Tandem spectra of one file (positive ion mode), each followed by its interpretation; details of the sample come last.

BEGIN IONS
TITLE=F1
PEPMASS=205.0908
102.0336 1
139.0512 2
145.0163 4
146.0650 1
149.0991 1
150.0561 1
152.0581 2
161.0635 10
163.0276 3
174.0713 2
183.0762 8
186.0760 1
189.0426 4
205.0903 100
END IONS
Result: No formula scored well. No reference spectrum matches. Eluted at 2.3 min.

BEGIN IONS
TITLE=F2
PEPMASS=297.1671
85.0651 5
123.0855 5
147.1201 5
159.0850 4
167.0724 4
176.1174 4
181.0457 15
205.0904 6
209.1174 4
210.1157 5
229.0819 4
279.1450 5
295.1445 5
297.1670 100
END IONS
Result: Fragments with one fitting formula: 85.0651 C5H9O+. No formula scored well. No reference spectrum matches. Eluted at 2.4 min.

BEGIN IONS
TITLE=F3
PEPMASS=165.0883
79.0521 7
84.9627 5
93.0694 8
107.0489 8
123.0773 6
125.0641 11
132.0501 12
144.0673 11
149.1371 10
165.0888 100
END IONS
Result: Mass differences fit C2H2O to 123.0773. Composition C8H14NaO2+; not identified further. A better scan would help confirm this. Eluted at 2.2 min.

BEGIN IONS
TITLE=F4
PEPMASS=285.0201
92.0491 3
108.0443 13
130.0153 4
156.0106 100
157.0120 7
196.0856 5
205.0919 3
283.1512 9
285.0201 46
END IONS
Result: Main product ions: 156.0106 C6H6NO2S+, 108.0443 C6H6NO+. Likely Sulfachloropyridazine, Nc1ccc(S(=O)(=O)Nc2ccc(Cl)nn2)cc1 (C10H9ClN4O2S, [M+H]+). Class: Benzene and substituted derivatives. Estimated probability 0.90. Eluted at 2.4 min.
Possible structures for C10H9ClN4O2S [M+H]+ (probability): 90% Sulfachloropyridazine, Nc1ccc(S(=O)(=O)Nc2ccc(Cl)nn2)cc1 | 4% Sulfaclozine, Nc1ccc(S(=O)(=O)Nc2cncc(Cl)n2)cc1 | 6% something else

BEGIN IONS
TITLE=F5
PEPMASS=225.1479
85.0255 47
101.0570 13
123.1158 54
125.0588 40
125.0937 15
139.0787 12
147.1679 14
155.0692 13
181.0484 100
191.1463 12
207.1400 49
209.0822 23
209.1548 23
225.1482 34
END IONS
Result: Main product ions: 155.0692 C8H11O3+, 125.0588 C7H9O2+, 123.1158 C9H15+. Ion formula probably C13H21O3+. Eluted at 2.1 min.

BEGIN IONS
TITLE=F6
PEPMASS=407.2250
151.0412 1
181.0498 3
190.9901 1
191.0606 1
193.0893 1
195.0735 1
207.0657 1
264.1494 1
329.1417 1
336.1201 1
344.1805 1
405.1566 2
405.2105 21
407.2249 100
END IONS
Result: Composition C17H36NaO9+; not identified further. This ion alone may not settle the call. Eluted at 2.5 min.

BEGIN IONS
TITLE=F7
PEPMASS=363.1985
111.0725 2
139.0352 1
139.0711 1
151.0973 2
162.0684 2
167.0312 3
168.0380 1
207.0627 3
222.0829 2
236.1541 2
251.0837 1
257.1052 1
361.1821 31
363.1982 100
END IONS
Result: Composition C15H32NaO8+; not identified further. This ion alone may not settle the call. Eluted at 2.3 min.

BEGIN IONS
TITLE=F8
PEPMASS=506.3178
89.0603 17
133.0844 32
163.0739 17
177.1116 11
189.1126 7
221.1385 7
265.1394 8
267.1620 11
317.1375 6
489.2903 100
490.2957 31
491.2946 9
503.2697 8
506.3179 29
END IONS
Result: Mass differences fit NH3 to 489.2903. Ion formula probably C21H48NO12+. This ion alone may not settle the call. Estimated probability 0.63. Eluted at 2.4 min.

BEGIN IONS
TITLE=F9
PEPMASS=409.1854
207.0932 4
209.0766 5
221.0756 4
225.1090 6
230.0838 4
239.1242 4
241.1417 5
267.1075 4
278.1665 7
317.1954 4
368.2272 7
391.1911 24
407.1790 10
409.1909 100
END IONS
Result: No formula scored well. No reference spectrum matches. Eluted at 2.1 min.

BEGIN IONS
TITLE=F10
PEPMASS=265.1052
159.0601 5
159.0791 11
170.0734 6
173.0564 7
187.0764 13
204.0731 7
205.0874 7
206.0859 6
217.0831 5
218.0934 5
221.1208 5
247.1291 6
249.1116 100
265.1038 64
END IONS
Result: Ion formula probably C12H18NaO5+. A better scan would help confirm this. Eluted at 2.6 min.

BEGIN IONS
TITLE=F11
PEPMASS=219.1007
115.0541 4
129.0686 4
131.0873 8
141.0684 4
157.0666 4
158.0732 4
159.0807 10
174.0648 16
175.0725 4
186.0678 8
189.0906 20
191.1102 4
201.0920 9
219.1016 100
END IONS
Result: Composition C13H15O3+; not identified further. A better scan would help confirm this. Eluted at 2.6 min.

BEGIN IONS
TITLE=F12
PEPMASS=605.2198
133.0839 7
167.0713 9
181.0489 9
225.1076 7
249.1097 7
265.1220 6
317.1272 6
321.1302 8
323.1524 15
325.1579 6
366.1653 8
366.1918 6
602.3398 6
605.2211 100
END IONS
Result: Ion formula probably C28H38NaO13+. A better scan would help confirm this. Eluted at 2.6 min.

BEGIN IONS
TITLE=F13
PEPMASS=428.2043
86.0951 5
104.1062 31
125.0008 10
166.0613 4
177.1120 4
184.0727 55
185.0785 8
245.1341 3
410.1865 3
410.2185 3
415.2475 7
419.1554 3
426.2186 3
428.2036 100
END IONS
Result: Fragment formulas: 184.0727 C5H15NO4P+, 104.1062 C5H14NO+. Tentatively the lipid LPC 9:1;O2 (C17H34NO9P, [M+H]+). Estimated probability 0.65. Eluted at 2.4 min.

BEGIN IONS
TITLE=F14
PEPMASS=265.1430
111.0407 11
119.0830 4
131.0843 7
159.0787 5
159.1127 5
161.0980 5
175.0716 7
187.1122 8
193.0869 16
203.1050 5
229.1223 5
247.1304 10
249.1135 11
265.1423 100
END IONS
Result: Mass differences fit H2O to 247.1304. Composition C15H21O4+; not identified further. A better scan would help confirm this. Eluted at 2.3 min.

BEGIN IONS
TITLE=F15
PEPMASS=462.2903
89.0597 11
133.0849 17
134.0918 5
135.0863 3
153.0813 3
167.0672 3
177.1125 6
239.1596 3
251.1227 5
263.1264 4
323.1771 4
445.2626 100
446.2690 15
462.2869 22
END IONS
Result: Mass differences fit NH3 to 445.2626. Ion formula probably C19H44NO11+. This ion alone may not settle the call. Estimated probability 0.85. Eluted at 2.3 min.

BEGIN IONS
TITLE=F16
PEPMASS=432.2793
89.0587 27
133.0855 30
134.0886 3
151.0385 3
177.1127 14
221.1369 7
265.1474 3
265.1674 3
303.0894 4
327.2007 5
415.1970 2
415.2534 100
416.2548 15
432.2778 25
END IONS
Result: Peaks explained: 415.2534 C18H39O10+, 133.0855 C6H13O3+, 89.0587 C4H9O2+. Likely Nonaethylene glycol, OCCOCCOCCOCCOCCOCCOCCOCCOCCO (C18H38O10, [M+NH4]+). Class: Organooxygen compounds. Estimated probability 0.87. Eluted at 2.4 min.
Possible structures for C18H38O10 [M+NH4]+ (probability): 87% Nonaethylene glycol, OCCOCCOCCOCCOCCOCCOCCOCCOCCO | 13% something else

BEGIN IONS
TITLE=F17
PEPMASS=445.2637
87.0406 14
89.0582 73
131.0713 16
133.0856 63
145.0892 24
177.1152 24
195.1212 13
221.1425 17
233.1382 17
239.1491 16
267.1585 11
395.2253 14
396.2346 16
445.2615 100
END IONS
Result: Fragments: 395.2253 C18H35O9+, 233.1382 C11H21O5+, 195.1212 C8H19O5+, 133.0856 C6H13O3+. Ion C19H41O11+, likely [M+H]+ of C19H40O11; structure open. Eluted at 2.3 min.

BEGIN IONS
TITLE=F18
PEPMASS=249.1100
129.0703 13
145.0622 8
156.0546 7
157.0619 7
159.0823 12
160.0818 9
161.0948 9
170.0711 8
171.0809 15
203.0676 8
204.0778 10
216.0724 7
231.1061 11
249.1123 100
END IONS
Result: Mass differences fit C2H6O to 203.0676. Fragments with one fitting formula: 156.0546 C9H6N3+. No formula scored well. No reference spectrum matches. Eluted at 2.6 min.

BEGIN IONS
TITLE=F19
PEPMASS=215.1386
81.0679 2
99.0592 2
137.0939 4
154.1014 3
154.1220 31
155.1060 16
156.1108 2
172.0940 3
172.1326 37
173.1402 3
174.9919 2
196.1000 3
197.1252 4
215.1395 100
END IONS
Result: Mass differences fit HNCO to 172.1326. Fragment formulas: 172.1326 C9H18NO2+, 155.1060 C9H15O2+, 154.1220 C9H16NO+. Likely Dethiobiotin, CC1NC(=O)NC1CCCCCC(=O)O (C10H18N2O3, [M+H]+). Estimated probability 0.71. Eluted at 2.4 min.
Possible structures for C10H18N2O3 [M+H]+ (probability): 71% Dethiobiotin, CC1NC(=O)NC1CCCCCC(=O)O | 29% something else

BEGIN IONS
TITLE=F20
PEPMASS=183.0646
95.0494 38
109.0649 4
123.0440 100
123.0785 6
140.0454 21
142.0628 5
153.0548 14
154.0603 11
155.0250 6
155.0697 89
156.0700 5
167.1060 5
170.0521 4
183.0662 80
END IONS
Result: Mass differences fit CO to 155.0697, C2H4O2 to 123.0440. Fragments with one fitting formula: 155.0697 C8H11O3+, 154.0603 C6H8N3O2+, 123.0440 C7H7O2+, 95.0494 C6H7O+. Ranked ion formulas (unconfirmed): C9H11O4+, score 0.48. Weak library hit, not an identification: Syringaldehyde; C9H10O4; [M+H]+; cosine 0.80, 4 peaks. Eluted at 2.4 min.

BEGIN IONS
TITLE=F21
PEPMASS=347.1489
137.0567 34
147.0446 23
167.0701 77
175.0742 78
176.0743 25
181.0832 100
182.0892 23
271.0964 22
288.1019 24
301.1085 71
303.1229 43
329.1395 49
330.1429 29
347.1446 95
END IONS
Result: Fragments with one fitting formula: 167.0701 C9H11O3+. No formula scored well. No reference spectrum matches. Eluted at 2.3 min.

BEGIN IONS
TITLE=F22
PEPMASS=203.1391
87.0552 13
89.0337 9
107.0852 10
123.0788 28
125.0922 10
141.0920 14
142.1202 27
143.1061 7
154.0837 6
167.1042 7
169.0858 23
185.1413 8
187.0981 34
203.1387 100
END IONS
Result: Mass differences fit C6H6 to 125.0922. Composition C9H19N2O3+; not identified further. A better scan would help confirm this. Eluted at 2.1 min.

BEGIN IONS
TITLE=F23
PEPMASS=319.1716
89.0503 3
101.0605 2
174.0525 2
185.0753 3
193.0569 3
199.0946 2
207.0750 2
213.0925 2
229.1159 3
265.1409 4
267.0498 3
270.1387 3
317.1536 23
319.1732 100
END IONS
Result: Ion formula probably C13H28NaO7+. This ion alone may not settle the call. Eluted at 2.1 min.

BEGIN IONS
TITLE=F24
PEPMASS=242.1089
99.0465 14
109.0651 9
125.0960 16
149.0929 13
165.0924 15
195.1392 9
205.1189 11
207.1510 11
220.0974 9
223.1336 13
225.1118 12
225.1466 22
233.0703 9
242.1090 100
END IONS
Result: No formula scored well. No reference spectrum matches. Eluted at 2.3 min.

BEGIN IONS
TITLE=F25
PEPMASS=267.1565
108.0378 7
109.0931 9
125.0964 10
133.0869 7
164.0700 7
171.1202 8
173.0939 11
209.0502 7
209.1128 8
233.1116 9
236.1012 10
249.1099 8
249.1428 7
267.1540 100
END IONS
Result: Ion formula probably C13H24NaO4+. A better scan would help confirm this. Eluted at 2.3 min.

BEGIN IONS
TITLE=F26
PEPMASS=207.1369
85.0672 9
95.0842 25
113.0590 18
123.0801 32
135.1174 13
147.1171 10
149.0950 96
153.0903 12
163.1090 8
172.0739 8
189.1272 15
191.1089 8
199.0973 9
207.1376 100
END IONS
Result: Composition C13H19O2+; not identified further. A better scan would help confirm this. Estimated probability 0.97. Eluted at 2.2 min.
Possible structures for C13H18O2 [M+H]+ (probability): 17% 4-Oxo-b-ionone, CC(=O)C=CC1=C(C)C(=O)CCC1(C)C | 4% CC1=C2CCCC(=O)C2(C)CC(C)C1=O | 3% CC1=C2CC(C)CC(=O)C2(C)CCC1=O | 76% something else

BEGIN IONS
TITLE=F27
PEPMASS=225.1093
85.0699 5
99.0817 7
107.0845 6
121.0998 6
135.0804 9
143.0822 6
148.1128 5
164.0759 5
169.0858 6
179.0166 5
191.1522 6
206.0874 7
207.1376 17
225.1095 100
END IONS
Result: Fragments with one fitting formula: 169.0858 C9H13O3+, 107.0845 C8H11+. No formula scored well. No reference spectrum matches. Eluted at 2.3 min.

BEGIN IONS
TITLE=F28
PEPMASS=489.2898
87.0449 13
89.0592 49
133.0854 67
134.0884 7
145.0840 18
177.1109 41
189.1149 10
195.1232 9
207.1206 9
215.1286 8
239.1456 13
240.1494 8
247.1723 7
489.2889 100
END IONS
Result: Composition C21H45O12+; not identified further. A better scan would help confirm this. Estimated probability 0.91. Eluted at 2.4 min.
Possible structures for C21H44O12 [M+H]+ (probability): 31% OCCOCCOCC(COCCOCCO)(COCCOCCO)COCCOCCO | 6% OCCOCCOCCOCC(COCCOCCOCCO)OCCOCCOCCO | 4% COC(O)COCCOCCOCCOCCOCCOCCOCCOCCOCCO | 59% something else

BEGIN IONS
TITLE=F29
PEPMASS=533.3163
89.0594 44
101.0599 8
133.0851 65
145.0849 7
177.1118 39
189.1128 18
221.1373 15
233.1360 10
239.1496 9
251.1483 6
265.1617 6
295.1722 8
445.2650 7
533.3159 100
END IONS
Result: Fragments: 133.0851 C6H13O3+, 89.0594 C4H9O2+. Ion C23H49O13+, likely [M+H]+ of C23H48O13; structure open. Estimated probability 0.79. Eluted at 2.5 min.
Possible structures for C23H48O13 [M+H]+ (probability): 5% OCCOCCOCCOCCOCCOCC(O)COCCOCCOCCOCCOCCO (in silico) | 3% OCCOCCOCCOCCOCCOCCOCC(O)COCCOCCOCCOCCO (in silico) | 3% OCCOCCOCCOCC(COCCOCCO)(COCCOCCO)COCCOCCO | 89% something else
